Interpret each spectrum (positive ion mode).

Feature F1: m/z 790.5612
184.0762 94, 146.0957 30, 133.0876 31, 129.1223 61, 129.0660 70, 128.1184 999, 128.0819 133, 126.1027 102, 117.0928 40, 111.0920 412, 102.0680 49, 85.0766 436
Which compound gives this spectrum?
Tentative composition C42H81NO10P+. A better scan would help confirm this. Retention 6.0 min.

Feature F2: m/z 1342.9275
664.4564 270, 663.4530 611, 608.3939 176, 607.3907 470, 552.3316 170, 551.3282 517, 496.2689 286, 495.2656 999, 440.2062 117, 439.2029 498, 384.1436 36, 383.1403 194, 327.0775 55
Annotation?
Tentative composition C84H130NO8P2+. This ion alone may not settle the call. Some main peaks are unassigned, so the spectrum may be mixed. Retention 6.0 min.

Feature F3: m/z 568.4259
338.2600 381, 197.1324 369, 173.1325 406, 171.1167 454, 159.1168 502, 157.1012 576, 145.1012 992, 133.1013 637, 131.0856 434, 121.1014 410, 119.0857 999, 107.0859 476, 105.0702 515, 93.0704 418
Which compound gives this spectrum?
By mass alone: 173.1325 C13H17+, 171.1167 C13H15+, 159.1168 C12H15+, 157.1012 C12H13+, 145.1012 C11H13+, 133.1013 C10H13+, 131.0856 C10H11+, 121.1014 C9H13+, 119.0857 C9H11+, 107.0859 C8H11+, 105.0702 C8H9+, 93.0704 C7H9+. Candidate ion formulas, none certain: C38H54N3O+, score 0.17. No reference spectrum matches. Retention 6.0 min.

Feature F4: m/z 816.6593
655.6082 166, 654.6023 289 "C40H80NO5+", 637.5959 551 "C44H77O2+", 636.5925 999 "C40H78NO4+", 618.5822 213 "C40H76NO3+", 298.2736 193 "C18H36NO2+", 280.2634 583 "C18H34NO+", 262.2529 690 "C18H32N+", 155.1313 235, 153.1156 266, 112.0873 185, 110.0716 372, 95.0861 151 "C7H11+", 81.0705 144 "C6H9+"
Annotation?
C46H90NO10+; most likely C46H89NO10 as [M+H]+. No structure assigned. Estimated probability 0.83. Retention 6.0 min.

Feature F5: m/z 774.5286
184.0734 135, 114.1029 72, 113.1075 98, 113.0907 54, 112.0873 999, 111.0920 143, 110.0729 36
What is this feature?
By mass alone: 114.1029 C5H12N3+, 113.1075 C6H13N2+, 112.0873 C5H10N3+, 111.0920 C6H11N2+. Formula: undetermined. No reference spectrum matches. Retention 6.0 min.

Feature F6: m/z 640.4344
175.1482 433 "C13H19+", 173.1326 397 "C13H17+", 171.1167 416 "C13H15+", 159.1169 579 "C12H15+", 157.1013 572 "C12H13+", 145.1013 899 "C11H13+", 133.1013 982 "C10H13+", 121.1014 609 "C9H13+", 119.0858 999 "C9H11+", 107.0859 594 "C8H11+", 105.0703 518 "C8H9+", 95.0861 439 "C7H11+", 93.0704 513 "C7H9+", 81.0705 397 "C6H9+"
What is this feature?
Tentative composition C42H58NO4+. Estimated probability 0.72. Retention 6.0 min.

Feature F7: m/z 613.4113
159.1169 563 "C12H15+", 157.1013 545 "C12H13+", 147.1169 586 "C11H15+", 145.1013 976 "C11H13+", 135.1169 559 "C10H15+", 133.1013 827 "C10H13+", 121.1014 783 "C9H13+", 119.0858 999 "C9H11+", 109.1016 628 "C8H13+", 107.0859 696 "C8H11+", 105.0703 633 "C8H9+", 95.0860 707 "C7H11+", 93.0704 646 "C7H9+", 81.0705 662 "C6H9+"
Annotation?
C37H57O7+; most likely C37H56O7 as [M+H]+. No structure assigned. Estimated probability 0.72. Retention 6.0 min.

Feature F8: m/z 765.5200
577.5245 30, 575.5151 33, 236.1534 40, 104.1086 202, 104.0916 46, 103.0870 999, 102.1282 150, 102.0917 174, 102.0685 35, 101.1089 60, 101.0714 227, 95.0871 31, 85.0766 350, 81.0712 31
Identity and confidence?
By mass alone: 103.0870 C4H11N2O+, 102.1282 C6H16N+, 102.0917 C5H12NO+, 101.0714 C4H9N2O+, 85.0766 C4H9N2+. Formula: undetermined. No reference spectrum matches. Retention 6.0 min.

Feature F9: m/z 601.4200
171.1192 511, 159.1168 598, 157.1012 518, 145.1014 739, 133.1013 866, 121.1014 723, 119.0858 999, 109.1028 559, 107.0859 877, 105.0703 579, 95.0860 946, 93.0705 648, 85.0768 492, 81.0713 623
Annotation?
By mass alone: 159.1168 C12H15+, 157.1012 C12H13+, 145.1014 C11H13+, 133.1013 C10H13+, 121.1014 C9H13+, 119.0858 C9H11+, 107.0859 C8H11+, 105.0703 C8H9+, 95.0860 C7H11+, 93.0705 C7H9+, 85.0768 C4H9N2+. Formula: undetermined. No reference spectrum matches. Retention 6.0 min.

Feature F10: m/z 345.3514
163.1481 229 "C12H19+", 149.1326 771 "C11H17+", 135.1169 245 "C10H15+", 123.1172 165 "C9H15+", 121.1015 552 "C9H13+", 109.1028 300, 107.0859 580 "C8H11+", 97.1017 268 "C7H13+", 95.0861 454 "C7H11+", 93.0704 795 "C7H9+", 85.1018 160 "C6H13+", 83.0870 262, 81.0705 999 "C6H9+", 79.0548 148 "C6H7+"
Best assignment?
Tentative composition C25H45+. Estimated probability 0.81. Retention 6.1 min.

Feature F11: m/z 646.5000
335.2578 999 "C21H35O3+", 333.2422 545 "C21H33O3+", 259.2056 924 "C18H27O+", 147.1168 683 "C11H15+", 135.1169 497 "C10H15+", 133.1013 746 "C10H13+", 121.1014 650 "C9H13+", 119.0858 671 "C9H11+", 107.0859 655 "C8H11+", 105.0703 592 "C8H9+", 95.0860 859 "C7H11+", 93.0704 777 "C7H9+", 81.0705 874 "C6H9+", 79.0549 550 "C6H7+"
What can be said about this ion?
Tentative composition C39H68NO6+. Retention 6.1 min.

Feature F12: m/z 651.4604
651.4597 999 "precursor", 374.2446 17, 373.2350 79 "C21H34NaO4+", 335.2590 32 "C21H35O3+", 318.2129 30, 317.2084 119 "C18H30NaO3+", 317.1751 14 "C19H25O4+", 299.2036 22, 109.1024 16 "C8H13+", 107.0870 9, 95.0870 25, 93.0713 20, 81.0713 28, 79.0556 18
What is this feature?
Tentative composition C39H64NaO6+. Retention 6.1 min.

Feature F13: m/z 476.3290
460.3056 66, 459.3021 165 "C28H44O3P+", 404.2430 129, 403.2396 412 "C24H36O3P+", 363.1715 40, 348.1803 248, 347.1769 999 "C20H28O3P+", 311.2942 55, 307.1086 32, 292.1176 104, 291.1142 502 "C16H20O3P+", 251.0463 40, 236.0552 42, 235.0518 276 "C12H12O3P+"
What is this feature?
[M+NH4]+ of C28H43O3P; best candidate, uncertain: bis(2,4-ditert-butylphenyl) hydrogen phosphite, CC(C)(C)c1ccc(OP(O)Oc2ccc(C(C)(C)C)cc2C(C)(C)C)c(C(C)(C)C)c1. Estimated probability 0.58. Retention 6.1 min.
Structure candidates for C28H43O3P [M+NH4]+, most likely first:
- 0.58 bis(2,4-ditert-butylphenyl) hydrogen phosphite, CC(C)(C)c1ccc(OP(O)Oc2ccc(C(C)(C)C)cc2C(C)(C)C)c(C(C)(C)C)c1
- 0.42 other

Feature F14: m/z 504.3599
461.3689 38, 460.3148 89, 459.3009 268 "C30H39N2O2+", 433.2582 47, 404.2427 182, 403.2398 474 "C26H31N2O2+", 348.1807 344, 347.1766 999 "C22H23N2O2+", 347.1384 63, 311.2996 87, 292.1227 140 "C18H16N2O2+•", 291.1142 528 "C18H15N2O2+", 236.0576 37, 235.0521 285
Annotation?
Tentative composition C32H46N3O2+. A better scan would help confirm this. Estimated probability 0.78. Retention 6.1 min.

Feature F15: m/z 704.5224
663.4531 157, 607.3918 207, 577.5109 117, 576.5067 519, 575.5034 999 "C37H67O4+", 551.3288 179, 495.2659 337, 439.2032 169, 169.0260 90 "C4H10O5P+", 109.1015 127 "C8H13+", 95.0860 270 "C7H11+", 85.1018 91 "C6H13+", 83.0861 86 "C6H11+", 81.0705 261 "C6H9+"
Annotation?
Tentatively CCCCC=CCC=CCCCCCCCC(=O)OC(COC(=O)CCCCCCCCCCCCCCCC)COP(=O)(O)OC or a related isomer (C38H71O8P, [M+NH4]+). Class: Glycerophospholipids. Estimated probability 0.52. Retention 6.1 min.
Structure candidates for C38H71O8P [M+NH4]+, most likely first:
- 0.30 CCCCCC=CCC=CCCCCCCCC(=O)OC(COC(=O)CCCCCCCCCCCCCCC)COP(=O)(O)OC
- 0.04 CCCCC=CCC=CCCCCCCCC(=O)OC(COC(=O)CCCCCCCCCCCCCCCC)COP(=O)(O)OC
- 0.66 other

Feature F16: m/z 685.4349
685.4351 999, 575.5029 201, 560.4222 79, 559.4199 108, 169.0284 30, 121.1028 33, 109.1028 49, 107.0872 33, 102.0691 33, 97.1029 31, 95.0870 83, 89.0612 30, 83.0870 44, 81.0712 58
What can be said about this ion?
Composition C42H63NaO4P+; not identified further. This ion alone may not settle the call. Retention 6.1 min.

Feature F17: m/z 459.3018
403.2396 156 "C24H36O3P+", 348.1798 251, 347.1771 999 "C20H28O3P+", 347.1384 48, 292.1182 98, 291.1142 635 "C16H20O3P+", 236.0588 63, 235.0518 487 "C12H12O3P+", 121.1029 51, 119.0857 106 "C9H11+", 109.1028 62, 107.0871 43, 95.0871 77, 81.0706 66 "C6H9+"
What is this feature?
C28H44O3P+; most likely C28H43O3P as [M+H]+. No structure assigned. Class: Benzene and substituted derivatives. Estimated probability 0.89. Retention 6.1 min.
Structure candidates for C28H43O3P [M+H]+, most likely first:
- 0.49 bis(2,4-ditert-butylphenyl) hydrogen phosphite, CC(C)(C)c1ccc(OP(O)Oc2ccc(C(C)(C)C)cc2C(C)(C)C)c(C(C)(C)C)c1
- 0.03 bis(3,5-ditert-butylphenyl) hydrogen phosphite, CC(C)(C)c1cc(OP(O)Oc2cc(C(C)(C)C)cc(C(C)(C)C)c2)cc(C(C)(C)C)c1
- 0.03 bis(3,4-ditert-butylphenyl) hydrogen phosphite, CC(C)(C)c1ccc(OP(O)Oc2ccc(C(C)(C)C)c(C(C)(C)C)c2)cc1C(C)(C)C
- 0.45 other

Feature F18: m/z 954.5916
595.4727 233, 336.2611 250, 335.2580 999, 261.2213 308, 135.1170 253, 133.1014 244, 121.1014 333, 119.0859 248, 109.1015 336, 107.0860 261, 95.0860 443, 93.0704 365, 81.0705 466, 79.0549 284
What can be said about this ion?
By mass alone: 135.1170 C10H15+, 133.1014 C10H13+, 121.1014 C9H13+, 119.0859 C9H11+, 109.1015 C8H13+, 107.0860 C8H11+, 95.0860 C7H11+, 93.0704 C7H9+, 81.0705 C6H9+, 79.0549 C6H7+. Formula: undetermined. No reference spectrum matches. Retention 6.1 min.

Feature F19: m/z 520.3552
476.3007 93, 475.2968 188 "C28H44O4P+", 420.2372 156, 419.2343 450 "C24H36O4P+", 365.1794 37, 364.1751 281, 363.1718 999 "C20H28O4P+", 308.1124 146, 307.1092 591 "C16H20O4P+", 252.0497 80, 251.0465 418 "C12H12O4P+"
Best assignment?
[M+NH4]+ of C30H47O4P; best candidate, uncertain: bis(2,4-ditert-butylphenyl) ethyl phosphate, CCOP(=O)(Oc1ccc(C(C)(C)C)cc1C(C)(C)C)Oc1ccc(C(C)(C)C)cc1C(C)(C)C. Estimated probability 0.67. Retention 6.1 min.
Structure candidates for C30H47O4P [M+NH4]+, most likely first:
- 0.67 bis(2,4-ditert-butylphenyl) ethyl phosphate, CCOP(=O)(Oc1ccc(C(C)(C)C)cc1C(C)(C)C)Oc1ccc(C(C)(C)C)cc1C(C)(C)C
- 0.33 other

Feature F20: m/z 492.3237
476.3005 54, 475.2970 145 "C28H44O4P+", 420.2376 150, 419.2343 417 "C24H36O4P+", 364.1752 284, 363.1718 999 "C20H28O4P+", 308.1125 136, 307.1091 675 "C16H20O4P+", 252.0499 83, 251.0466 531 "C12H12O4P+"
Identity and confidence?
[M+NH4]+ of C28H43O4P; best candidate, uncertain: bis(2,4-ditert-butylphenyl) hydrogen phosphate, CC(C)(C)c1ccc(OP(=O)(O)Oc2ccc(C(C)(C)C)cc2C(C)(C)C)c(C(C)(C)C)c1. Estimated probability 0.64. Retention 6.1 min.
Structure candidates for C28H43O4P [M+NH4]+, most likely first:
- 0.64 bis(2,4-ditert-butylphenyl) hydrogen phosphate, CC(C)(C)c1ccc(OP(=O)(O)Oc2ccc(C(C)(C)C)cc2C(C)(C)C)c(C(C)(C)C)c1
- 0.04 bis(2,6-ditert-butylphenyl) hydrogen phosphate, CC(C)(C)c1cccc(C(C)(C)C)c1OP(=O)(O)Oc1c(C(C)(C)C)cccc1C(C)(C)C
- 0.03 bis(3,5-ditert-butylphenyl) hydrogen phosphate, CC(C)(C)c1cc(OP(=O)(O)Oc2cc(C(C)(C)C)cc(C(C)(C)C)c2)cc(C(C)(C)C)c1
- 0.29 other

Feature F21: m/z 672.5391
548.4404 280, 547.4354 615, 508.4093 297, 507.4044 548, 467.3732 229 "C28H51O5+", 314.2770 223, 313.2733 999 "C19H37O3+", 275.2005 301 "C18H27O2+", 229.1436 369 "C12H21O4+", 109.1016 379 "C8H13+", 107.0872 202, 95.0860 517 "C7H11+", 93.0704 235 "C7H9+", 81.0714 374
What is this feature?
C38H74NO8+; most likely C38H70O8 as [M+NH4]+. No structure assigned. Estimated probability 0.71. Retention 6.1 min.

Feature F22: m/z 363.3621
363.3626 339 "precursor", 163.1481 329 "C12H19+", 149.1326 898 "C11H17+", 135.1169 493 "C10H15+", 123.1170 341 "C9H15+", 121.1015 376 "C9H13+", 109.1015 834 "C8H13+", 107.0859 381 "C8H11+", 97.1027 354, 95.0860 999 "C7H11+", 93.0704 429 "C7H9+", 85.1018 203 "C6H13+", 83.0862 422 "C6H11+", 81.0705 891 "C6H9+"
Identity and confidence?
Composition C25H47O+; not identified further. Estimated probability 0.99. Retention 6.1 min.

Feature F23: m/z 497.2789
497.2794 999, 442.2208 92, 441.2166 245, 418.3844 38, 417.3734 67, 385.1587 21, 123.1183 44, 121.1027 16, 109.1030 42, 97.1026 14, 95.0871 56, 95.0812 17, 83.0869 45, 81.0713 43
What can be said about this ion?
Composition C28H43NaO4P+; not identified further. This ion alone may not settle the call. Retention 6.1 min.

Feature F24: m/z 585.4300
159.1169 300 "C12H15+", 157.1011 249 "C12H13+", 147.1168 291 "C11H15+", 145.1012 503 "C11H13+", 133.1015 434 "C10H13+", 121.1015 531 "C9H13+", 119.0857 626 "C9H11+", 112.0872 999, 109.1016 327 "C8H13+", 107.0860 310 "C8H11+", 105.0704 385 "C8H9+", 95.0870 306, 93.0704 383 "C7H9+", 81.0705 301 "C6H9+"
Which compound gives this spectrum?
[M+H]+ of C40H56O3; best candidate, uncertain: Antheraxanthin, CC(C=CC=C(C)C=CC1=C(C)CC(O)CC1(C)C)=CC=CC=C(C)C=CC=C(C)C=CC12OC1(C)CC(O)CC2(C)C. Estimated probability 0.52. Retention 6.2 min.
Structure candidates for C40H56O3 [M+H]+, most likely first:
- 0.52 Antheraxanthin, CC(C=CC=C(C)C=CC1=C(C)CC(O)CC1(C)C)=CC=CC=C(C)C=CC=C(C)C=CC12OC1(C)CC(O)CC2(C)C
- 0.14 Flavoxanthin, CC(C=CC=C(C)C=CC1C(C)=CC(O)CC1(C)C)=CC=CC=C(C)C=CC=C(C)C1C=C2C(C)(C)CC(O)CC2(C)O1
- 0.07 CC(C=CC=C(C)C=CC1C(C)=CC(O)CC1(C)C)=CC=CC=C(C)C=CC=C(C)C=CC1(O)C(C)=CC(O)CC1(C)C
- 0.27 other

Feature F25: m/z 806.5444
336.2620 219, 335.2579 999 "C21H35O3+", 261.2211 179 "C18H29O+", 146.9818 303, 145.1699 482, 121.1014 184 "C9H13+", 119.0861 191 "C9H11+", 109.1014 280 "C8H13+", 107.0858 207 "C8H11+", 100.1125 605, 95.0861 367 "C7H11+", 93.0704 240 "C7H9+", 81.0705 425 "C6H9+", 79.0556 188
Which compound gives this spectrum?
Tentative composition C45H76NO11+. A better scan would help confirm this. Estimated probability 0.77. Retention 6.2 min.

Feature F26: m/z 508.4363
464.3816 430, 463.3780 999 "C29H51O4+", 446.3717 176, 445.3672 406 "C29H49O3+", 417.3724 144 "C28H49O2+", 347.3309 172 "C24H43O+", 319.2993 95 "C22H39O+", 177.0936 111, 139.0754 620 "C8H11O2+", 127.0755 447 "C7H11O2+", 109.0664 75, 95.0860 86 "C7H11+", 85.1017 104 "C6H13+", 83.0862 75 "C6H11+"
Annotation?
Tentative composition C31H58NO4+. Estimated probability 0.83. Retention 6.2 min.

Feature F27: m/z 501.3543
501.3542 999 "precursor", 376.2899 250, 375.2867 768 "C22H40NaO3+", 357.2838 48, 121.1028 59, 109.1027 59, 107.0867 24, 95.0862 75 "C7H11+", 83.0865 34 "C6H11+", 81.0713 59
Which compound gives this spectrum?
Tentative composition C29H50NaO5+. This ion alone may not settle the call. Estimated probability 0.76. Retention 6.2 min.

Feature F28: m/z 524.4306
479.3744 206 "C29H51O5+", 163.1485 172 "C12H19+", 149.1346 160, 135.1171 157 "C10H15+", 129.0549 999 "C6H9O3+", 127.0756 894 "C7H11O2+", 123.1170 128 "C9H15+", 109.1016 189 "C8H13+", 101.0601 273 "C5H9O2+", 97.1017 170 "C7H13+", 95.0861 241 "C7H11+", 85.1018 288 "C6H13+", 83.0862 139 "C6H11+", 81.0713 142
Annotation?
Tentative composition C31H58NO5+. Estimated probability 0.59. Retention 6.2 min.

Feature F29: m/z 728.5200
601.5155 211, 600.5067 502, 599.5031 999 "C39H67O4+", 263.2370 71 "C18H31O+", 169.0261 120 "C4H10O5P+", 123.1169 98 "C9H15+", 121.1015 109 "C9H13+", 109.1016 184 "C8H13+", 107.0859 99 "C8H11+", 95.0860 368 "C7H11+", 93.0703 114 "C7H9+", 83.0861 89 "C6H11+", 81.0705 362 "C6H9+", 79.0549 92 "C6H7+"
What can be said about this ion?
Likely CCCCCC=CCC=CCCCCCCCC(=O)OCC(COP(=O)(O)OC)OC(=O)CCCCCCCC=CCC=CCCCCC or a close isomer (C40H71O8P, [M+NH4]+). Estimated probability 0.72. Retention 6.2 min.
Structure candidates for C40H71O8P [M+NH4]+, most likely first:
- 0.72 CCCCCC=CCC=CCCCCCCCC(=O)OCC(COP(=O)(O)OC)OC(=O)CCCCCCCC=CCC=CCCCCC
- 0.03 CCC=CCC=CCC=CCCCCCCCCCC(=O)OC(COC(=O)CCCCCCCC=CCCCCCC)COP(=O)(O)OC
- 0.25 other

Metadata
Organism: Zea mays
Acquired on: Q-Exactive
Sample: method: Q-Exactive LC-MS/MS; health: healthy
Data set: 3D-Maize I
Tags: Maize, Metabolomics, LC-MS/MS
Accession: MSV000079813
